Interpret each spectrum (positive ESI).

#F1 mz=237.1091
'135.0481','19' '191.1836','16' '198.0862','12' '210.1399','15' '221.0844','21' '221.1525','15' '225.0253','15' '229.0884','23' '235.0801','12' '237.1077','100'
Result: Best ion formula, uncertain: C11H18NaO4+. Another ion of the same compound would help confirm this. Retention time: 3.8 min.

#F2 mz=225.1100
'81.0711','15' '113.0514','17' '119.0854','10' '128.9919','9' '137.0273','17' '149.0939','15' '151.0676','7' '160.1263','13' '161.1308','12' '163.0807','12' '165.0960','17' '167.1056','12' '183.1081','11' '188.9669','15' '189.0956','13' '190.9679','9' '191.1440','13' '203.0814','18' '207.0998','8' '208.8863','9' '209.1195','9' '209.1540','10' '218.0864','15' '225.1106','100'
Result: Best ion formula, uncertain: C10H18NaO4+. Another ion of the same compound would help confirm this. Retention time: 3.9 min.

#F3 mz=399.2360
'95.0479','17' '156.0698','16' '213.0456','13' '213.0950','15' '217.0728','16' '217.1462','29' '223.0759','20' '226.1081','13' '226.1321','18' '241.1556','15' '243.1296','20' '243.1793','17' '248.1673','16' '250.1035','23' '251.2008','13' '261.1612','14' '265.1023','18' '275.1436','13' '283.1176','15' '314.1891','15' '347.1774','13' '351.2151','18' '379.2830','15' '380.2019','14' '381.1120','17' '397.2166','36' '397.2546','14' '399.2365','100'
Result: Ion formula C19H36NaO7+; adduct and structure open. Another ion of the same compound would help confirm this. Retention time: 4.0 min.

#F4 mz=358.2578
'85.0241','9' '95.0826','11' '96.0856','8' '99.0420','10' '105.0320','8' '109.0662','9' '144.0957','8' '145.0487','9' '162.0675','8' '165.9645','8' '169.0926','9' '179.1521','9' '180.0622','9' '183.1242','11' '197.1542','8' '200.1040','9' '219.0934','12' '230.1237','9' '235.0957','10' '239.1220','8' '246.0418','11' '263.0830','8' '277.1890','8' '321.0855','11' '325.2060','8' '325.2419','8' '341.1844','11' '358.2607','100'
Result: Ion formula C19H36NO5+; adduct and structure open. This scan alone may not settle the call. Retention time: 4.1 min.

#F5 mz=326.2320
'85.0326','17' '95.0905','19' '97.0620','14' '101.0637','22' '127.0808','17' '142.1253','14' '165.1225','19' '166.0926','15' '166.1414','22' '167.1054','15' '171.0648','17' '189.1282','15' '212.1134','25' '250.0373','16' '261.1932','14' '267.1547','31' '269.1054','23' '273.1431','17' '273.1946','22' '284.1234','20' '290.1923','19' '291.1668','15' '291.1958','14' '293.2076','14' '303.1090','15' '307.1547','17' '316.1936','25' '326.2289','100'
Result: Best ion formula, uncertain: C18H32NO4+. This scan alone may not settle the call. Much of the strong signal is not assigned to this ion. Retention time: 4.1 min.

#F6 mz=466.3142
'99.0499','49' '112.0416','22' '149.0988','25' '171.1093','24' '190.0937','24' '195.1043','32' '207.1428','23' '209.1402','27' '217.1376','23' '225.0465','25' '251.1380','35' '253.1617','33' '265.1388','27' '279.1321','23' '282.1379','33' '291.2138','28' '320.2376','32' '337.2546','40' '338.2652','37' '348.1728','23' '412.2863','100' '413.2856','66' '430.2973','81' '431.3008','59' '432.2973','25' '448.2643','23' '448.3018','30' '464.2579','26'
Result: Best ion formula, uncertain: C26H44NO6+. Retention time: 4.3 min.
Peaks:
- 209.1402 = C9H21O5+
- 253.1617 = C18H21O+
- 291.2138 = C15H31O5+ (loss of C11H13NO)
- 320.2376 = C23H30N+ (loss of C3H14O6)
- 337.2546 = C24H33O+ (loss of C2H11NO5)
- 338.2652 = C20H36NO3+ (loss of C6H8O3)
- 412.2863 = C26H38NO3+ (loss of 3 H2O)
- 413.2856 = C23H41O6+ (loss of C3H3N)
- 430.2973 = C26H40NO4+ (loss of 2 H2O)
- 448.3018 = C26H42NO5+ (loss of H2O)

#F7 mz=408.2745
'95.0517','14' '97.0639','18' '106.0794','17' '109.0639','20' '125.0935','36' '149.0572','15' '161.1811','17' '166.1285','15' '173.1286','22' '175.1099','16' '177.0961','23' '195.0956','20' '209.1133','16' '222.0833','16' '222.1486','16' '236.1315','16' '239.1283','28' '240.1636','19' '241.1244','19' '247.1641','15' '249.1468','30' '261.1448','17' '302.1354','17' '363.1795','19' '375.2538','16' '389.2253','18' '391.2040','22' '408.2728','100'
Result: Best ion formula, uncertain: C23H38NO5+. This scan alone may not settle the call. Much of the strong signal is not assigned to this ion. Retention time: 4.3 min.

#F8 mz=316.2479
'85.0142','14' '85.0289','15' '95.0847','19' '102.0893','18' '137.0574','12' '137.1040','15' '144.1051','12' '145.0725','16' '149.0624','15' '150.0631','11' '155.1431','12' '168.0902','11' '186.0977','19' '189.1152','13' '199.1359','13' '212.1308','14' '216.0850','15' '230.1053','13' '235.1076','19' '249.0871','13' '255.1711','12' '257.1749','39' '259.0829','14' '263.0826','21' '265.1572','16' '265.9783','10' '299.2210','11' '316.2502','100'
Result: Best ion formula, uncertain: C17H34NO4+. Retention time: 4.4 min.

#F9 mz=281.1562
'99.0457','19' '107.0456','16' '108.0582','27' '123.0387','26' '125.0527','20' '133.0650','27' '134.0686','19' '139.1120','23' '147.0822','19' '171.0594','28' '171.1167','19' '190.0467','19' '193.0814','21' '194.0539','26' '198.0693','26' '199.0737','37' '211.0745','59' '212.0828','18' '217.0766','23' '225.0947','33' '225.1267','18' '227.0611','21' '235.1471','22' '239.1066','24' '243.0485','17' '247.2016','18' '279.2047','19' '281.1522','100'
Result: Best ion formula, uncertain: C19H21O2+. This scan alone may not settle the call. Retention time: 4.5 min.

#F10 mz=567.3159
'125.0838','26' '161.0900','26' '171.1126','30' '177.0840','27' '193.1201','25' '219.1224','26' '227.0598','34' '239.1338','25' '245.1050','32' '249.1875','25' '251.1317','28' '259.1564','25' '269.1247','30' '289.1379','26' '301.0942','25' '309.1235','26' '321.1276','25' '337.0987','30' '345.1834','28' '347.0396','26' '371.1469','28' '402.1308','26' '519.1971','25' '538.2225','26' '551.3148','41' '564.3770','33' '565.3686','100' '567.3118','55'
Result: Unassigned. Retention time: 4.6 min.

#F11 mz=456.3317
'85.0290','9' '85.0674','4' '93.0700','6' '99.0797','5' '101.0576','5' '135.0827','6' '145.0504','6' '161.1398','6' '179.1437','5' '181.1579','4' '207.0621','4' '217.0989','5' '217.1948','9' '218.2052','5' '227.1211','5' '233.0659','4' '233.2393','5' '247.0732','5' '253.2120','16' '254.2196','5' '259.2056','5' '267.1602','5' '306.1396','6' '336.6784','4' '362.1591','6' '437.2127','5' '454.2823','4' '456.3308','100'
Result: Low-mass fragments fit 161.1398 C6H17N4O+, 85.0290 C4H5O2+. Retention time: 4.6 min.

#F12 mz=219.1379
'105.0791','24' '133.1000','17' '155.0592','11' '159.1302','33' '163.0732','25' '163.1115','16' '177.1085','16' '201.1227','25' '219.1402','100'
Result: Best ion formula, uncertain: C14H19O2+. This scan alone may not settle the call. Retention time: 4.7 min.

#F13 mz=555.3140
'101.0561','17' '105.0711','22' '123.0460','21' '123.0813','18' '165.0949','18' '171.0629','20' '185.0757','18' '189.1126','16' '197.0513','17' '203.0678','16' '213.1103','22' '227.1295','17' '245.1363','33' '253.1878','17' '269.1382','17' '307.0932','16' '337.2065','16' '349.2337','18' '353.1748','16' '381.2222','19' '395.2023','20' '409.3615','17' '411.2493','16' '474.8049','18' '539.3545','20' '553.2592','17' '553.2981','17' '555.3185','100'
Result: Best ion formula, uncertain: C27H48NaO10+. Another ion of the same compound would help confirm this. Retention time: 4.8 min.

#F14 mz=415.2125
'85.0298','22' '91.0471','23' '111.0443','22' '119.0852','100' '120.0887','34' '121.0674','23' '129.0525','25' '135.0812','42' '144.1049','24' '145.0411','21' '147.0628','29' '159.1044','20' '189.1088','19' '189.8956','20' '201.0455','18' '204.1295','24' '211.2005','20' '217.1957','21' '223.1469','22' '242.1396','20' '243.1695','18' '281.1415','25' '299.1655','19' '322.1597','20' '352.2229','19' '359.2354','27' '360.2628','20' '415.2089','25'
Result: Best ion formula, uncertain: C22H32NaO6+. This scan alone may not settle the call. Retention time: 5.2 min.

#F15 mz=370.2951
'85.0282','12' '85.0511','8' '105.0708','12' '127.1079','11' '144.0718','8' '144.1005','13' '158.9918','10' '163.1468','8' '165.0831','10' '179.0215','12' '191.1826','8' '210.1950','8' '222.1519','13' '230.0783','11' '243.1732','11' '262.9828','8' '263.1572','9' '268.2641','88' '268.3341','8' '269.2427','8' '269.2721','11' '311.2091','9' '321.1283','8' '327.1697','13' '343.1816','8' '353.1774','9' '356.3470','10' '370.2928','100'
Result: Best ion formula, uncertain: C21H40NO4+. This scan alone may not settle the call. Retention time: 5.3 min.
Peaks:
- 85.0282 = C4H5O2+
- 105.0708 = C8H9+
- 144.1005 = C7H14NO2+
- 163.1468 = C12H19+
- 268.2641 = C17H34NO+ (loss of C4H6O3)
- 370.2928 = C21H40NO4+ precursor

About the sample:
Organism listed for the study: Homo sapiens
Acquired on: maXis
Method: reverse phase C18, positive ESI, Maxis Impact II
Time: Week 8
Material: shirt swab
Title: Lululemon clothes study
